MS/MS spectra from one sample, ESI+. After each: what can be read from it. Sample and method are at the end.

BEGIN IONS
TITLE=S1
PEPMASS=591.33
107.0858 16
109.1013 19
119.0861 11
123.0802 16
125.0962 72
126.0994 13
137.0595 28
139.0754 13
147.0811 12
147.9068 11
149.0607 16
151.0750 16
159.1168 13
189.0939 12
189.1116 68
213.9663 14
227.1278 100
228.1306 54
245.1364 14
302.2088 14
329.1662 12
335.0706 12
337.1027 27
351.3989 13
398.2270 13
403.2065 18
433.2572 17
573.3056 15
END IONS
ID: Low-mass fragments fit 125.0962 C8H13O+, 123.0802 C8H11O+, 109.1013 C8H13+. Formula: undetermined. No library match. Retention 295 s.

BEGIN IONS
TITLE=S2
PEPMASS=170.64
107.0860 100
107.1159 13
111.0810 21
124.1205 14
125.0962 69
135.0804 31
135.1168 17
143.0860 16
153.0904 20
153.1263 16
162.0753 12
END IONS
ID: Formula: undetermined. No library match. Retention 293 s.

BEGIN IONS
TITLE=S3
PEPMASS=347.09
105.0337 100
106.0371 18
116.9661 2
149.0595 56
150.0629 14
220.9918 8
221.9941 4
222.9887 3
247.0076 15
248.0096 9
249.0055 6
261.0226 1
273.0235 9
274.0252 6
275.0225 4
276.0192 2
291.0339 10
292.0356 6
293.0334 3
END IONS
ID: Formula: undetermined. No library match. Retention 291 s.

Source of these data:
The study covers: Homo sapiens, Felis catus
MS platform: qExactive
This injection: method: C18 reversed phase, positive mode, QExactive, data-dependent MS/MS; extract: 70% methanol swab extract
Data set: Fermentation Festival Samples GNPS
